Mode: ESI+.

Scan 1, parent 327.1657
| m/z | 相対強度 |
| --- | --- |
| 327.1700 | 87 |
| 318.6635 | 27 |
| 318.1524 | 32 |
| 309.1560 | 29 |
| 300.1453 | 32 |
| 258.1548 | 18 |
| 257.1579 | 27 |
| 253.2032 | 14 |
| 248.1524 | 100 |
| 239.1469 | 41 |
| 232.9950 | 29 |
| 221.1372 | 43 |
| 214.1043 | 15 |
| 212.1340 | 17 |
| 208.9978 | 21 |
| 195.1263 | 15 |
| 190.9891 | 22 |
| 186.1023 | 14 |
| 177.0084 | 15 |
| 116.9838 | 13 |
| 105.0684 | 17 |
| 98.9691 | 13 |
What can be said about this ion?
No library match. Tentative formulas, best first: C14H23N4O5+ 0.08. tR 246 s.

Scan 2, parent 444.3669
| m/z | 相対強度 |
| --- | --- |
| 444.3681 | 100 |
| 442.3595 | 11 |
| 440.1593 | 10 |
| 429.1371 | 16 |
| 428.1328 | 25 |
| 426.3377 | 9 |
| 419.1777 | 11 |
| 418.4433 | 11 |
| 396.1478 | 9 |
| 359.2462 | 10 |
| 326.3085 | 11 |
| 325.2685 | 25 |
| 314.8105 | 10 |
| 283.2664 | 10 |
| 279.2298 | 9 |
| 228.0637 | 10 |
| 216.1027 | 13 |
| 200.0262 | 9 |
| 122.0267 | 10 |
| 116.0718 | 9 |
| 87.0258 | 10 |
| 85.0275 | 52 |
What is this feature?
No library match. No confident formula. Small ions: 116.0718 C5H10NO2+. tR 321 s.

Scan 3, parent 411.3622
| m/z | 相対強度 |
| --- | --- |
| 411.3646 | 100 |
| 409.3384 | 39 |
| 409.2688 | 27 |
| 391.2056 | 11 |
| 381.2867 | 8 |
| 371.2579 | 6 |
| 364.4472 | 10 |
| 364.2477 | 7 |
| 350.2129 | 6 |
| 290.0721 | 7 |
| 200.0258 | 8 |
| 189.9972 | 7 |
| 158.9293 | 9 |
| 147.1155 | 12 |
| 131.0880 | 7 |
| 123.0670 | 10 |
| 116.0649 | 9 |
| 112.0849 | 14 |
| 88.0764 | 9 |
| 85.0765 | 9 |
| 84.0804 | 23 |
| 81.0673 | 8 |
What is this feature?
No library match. No confident formula. Small ions: 88.0764 C4H10NO+, 85.0765 C4H9N2+, 84.0804 C5H10N+. tR 344 s.

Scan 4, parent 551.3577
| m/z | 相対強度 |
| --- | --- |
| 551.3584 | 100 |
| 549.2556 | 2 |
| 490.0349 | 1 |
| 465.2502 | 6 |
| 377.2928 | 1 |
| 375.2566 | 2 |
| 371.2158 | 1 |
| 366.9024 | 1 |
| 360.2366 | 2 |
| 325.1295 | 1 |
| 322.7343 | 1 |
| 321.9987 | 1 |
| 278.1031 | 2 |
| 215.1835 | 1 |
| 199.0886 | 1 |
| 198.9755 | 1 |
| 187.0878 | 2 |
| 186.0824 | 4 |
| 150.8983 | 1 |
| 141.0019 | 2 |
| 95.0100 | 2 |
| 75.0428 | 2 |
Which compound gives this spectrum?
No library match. No confident formula. Small ions: 75.0428 C3H7O2+. tR 376 s.

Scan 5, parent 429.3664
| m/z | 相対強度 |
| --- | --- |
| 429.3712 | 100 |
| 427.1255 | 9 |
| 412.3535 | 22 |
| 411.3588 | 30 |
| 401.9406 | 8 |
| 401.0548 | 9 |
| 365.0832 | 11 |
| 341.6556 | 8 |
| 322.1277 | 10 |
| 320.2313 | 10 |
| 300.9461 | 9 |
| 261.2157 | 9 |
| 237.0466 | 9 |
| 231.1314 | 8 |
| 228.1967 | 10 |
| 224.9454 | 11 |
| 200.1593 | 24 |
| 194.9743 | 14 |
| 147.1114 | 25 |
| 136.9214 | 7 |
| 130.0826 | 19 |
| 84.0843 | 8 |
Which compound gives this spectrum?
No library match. No confident formula. Small ions: 147.1114 C6H15N2O2+. tR 299 s.

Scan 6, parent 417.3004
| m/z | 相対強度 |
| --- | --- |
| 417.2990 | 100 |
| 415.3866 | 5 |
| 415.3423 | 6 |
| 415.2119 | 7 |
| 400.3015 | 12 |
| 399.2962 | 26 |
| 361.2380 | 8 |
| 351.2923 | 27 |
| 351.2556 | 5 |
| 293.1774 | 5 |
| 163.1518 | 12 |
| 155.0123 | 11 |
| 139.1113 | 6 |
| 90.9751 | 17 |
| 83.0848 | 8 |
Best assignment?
Tentative composition C24H42NaO4+. Another ion of the same compound would help confirm this. tR 450 s.

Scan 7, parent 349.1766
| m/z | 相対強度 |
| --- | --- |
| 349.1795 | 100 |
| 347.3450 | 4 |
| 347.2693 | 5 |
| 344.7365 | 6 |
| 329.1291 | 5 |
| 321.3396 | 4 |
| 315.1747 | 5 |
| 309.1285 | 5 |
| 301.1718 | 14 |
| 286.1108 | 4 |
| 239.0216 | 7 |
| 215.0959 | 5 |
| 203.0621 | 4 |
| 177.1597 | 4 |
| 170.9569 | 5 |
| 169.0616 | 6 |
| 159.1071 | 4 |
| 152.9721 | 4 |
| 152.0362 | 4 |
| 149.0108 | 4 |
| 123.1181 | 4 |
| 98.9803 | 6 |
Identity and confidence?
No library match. No confident formula. Losses from the precursor: CH4S to 301.1718. Small ions: 123.1181 C9H15+. tR 387 s.

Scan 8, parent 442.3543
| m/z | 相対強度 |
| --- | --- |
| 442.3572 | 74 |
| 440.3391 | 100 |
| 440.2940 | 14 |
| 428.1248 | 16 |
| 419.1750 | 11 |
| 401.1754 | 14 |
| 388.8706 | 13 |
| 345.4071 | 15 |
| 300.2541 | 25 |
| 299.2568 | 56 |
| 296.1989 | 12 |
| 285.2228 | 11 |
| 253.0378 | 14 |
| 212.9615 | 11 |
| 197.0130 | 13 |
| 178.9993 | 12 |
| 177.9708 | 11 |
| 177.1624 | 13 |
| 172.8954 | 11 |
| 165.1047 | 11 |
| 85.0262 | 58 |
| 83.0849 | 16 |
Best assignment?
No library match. No confident formula. Small ions: 83.0849 C6H11+. tR 329 s.

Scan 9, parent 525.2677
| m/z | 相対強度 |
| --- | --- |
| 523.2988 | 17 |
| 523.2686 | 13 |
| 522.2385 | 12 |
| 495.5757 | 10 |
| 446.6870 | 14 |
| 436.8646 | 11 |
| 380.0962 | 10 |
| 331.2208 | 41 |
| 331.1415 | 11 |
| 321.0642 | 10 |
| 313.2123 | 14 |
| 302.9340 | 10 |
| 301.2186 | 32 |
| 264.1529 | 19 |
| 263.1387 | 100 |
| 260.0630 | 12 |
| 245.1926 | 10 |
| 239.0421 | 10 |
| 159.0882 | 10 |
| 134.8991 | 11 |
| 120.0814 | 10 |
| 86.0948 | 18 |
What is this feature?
The ion at 263.1387 would be the monomer if this is a proton-bound dimer. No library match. No confident formula. Small ions: 120.0814 C8H10N+, 86.0948 C5H12N+. tR 208 s.

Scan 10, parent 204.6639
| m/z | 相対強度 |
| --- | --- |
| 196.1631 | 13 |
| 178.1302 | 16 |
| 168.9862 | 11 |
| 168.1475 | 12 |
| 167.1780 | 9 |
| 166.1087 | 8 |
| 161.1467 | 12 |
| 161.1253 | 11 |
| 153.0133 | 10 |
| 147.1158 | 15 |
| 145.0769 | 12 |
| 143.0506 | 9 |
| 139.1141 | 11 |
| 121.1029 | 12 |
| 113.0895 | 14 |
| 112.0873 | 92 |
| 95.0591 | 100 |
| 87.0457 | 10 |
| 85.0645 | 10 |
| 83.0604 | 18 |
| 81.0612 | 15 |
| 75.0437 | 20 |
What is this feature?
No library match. No confident formula. tR 231 s.

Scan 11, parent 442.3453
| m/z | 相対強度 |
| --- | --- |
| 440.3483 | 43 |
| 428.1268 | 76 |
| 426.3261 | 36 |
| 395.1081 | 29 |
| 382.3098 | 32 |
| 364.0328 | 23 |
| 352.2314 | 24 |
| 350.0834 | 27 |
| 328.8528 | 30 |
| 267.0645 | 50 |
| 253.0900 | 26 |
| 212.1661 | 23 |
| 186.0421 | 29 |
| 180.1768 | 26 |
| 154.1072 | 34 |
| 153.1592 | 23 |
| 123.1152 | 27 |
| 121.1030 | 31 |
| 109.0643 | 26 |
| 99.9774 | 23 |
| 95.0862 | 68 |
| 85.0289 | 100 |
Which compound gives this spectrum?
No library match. No confident formula. Small ions: 95.0862 C7H11+, 85.0289 C4H5O2+. tR 308 s.

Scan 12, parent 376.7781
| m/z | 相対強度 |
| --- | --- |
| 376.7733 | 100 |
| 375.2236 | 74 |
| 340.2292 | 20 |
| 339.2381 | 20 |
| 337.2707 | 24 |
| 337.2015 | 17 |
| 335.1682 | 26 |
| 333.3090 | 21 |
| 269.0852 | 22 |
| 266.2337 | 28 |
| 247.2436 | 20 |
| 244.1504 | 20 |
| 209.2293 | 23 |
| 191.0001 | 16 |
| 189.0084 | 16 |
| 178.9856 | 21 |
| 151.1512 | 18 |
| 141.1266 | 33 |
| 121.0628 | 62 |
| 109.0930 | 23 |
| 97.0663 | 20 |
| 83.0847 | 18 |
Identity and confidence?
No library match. No confident formula. Small ions: 83.0847 C6H11+. tR 433 s.

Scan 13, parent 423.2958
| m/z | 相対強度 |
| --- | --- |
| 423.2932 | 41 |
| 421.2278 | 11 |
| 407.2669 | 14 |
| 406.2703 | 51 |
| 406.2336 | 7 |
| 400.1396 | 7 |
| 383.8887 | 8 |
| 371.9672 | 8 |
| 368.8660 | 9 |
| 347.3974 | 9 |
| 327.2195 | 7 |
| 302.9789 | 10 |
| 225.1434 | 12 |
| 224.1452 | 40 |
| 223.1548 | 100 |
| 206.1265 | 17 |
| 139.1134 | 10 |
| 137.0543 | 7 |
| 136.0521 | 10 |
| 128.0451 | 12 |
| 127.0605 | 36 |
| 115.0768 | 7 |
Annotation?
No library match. Tentative formulas, best first: C22H39N4O4+ 0.37. Losses from the precursor: NH3 to 406.2703. tR 285 s.

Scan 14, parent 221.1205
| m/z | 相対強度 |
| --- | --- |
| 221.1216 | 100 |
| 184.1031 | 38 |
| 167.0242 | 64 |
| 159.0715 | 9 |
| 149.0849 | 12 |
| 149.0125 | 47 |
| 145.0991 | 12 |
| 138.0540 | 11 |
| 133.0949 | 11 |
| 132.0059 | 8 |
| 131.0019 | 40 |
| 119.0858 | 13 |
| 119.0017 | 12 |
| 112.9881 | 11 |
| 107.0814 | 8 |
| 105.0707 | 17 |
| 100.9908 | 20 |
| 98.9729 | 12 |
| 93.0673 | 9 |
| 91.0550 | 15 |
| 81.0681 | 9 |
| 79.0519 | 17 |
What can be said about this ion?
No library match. No confident formula. tR 399 s.

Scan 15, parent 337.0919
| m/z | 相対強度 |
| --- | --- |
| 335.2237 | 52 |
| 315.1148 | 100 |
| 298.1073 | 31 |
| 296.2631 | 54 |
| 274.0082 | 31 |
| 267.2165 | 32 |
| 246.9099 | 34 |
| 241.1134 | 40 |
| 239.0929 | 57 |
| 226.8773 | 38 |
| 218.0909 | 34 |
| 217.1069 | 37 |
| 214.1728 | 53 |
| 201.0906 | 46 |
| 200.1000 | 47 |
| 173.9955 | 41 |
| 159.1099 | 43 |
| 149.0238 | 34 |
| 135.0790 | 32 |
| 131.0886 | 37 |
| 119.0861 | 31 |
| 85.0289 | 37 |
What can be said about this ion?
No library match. No confident formula. Small ions: 119.0861 C9H11+, 85.0289 C4H5O2+. tR 285 s.

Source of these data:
Organism or sample type: Homo sapiens
MS platform: impact
Method: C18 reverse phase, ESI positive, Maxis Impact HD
Clinical group: healthy
Extract: ethanol-water (9:1)
Material: feces
Time: day 2
Title: Malawi Legume Study
Keywords: Stool, metabolomics
MassIVE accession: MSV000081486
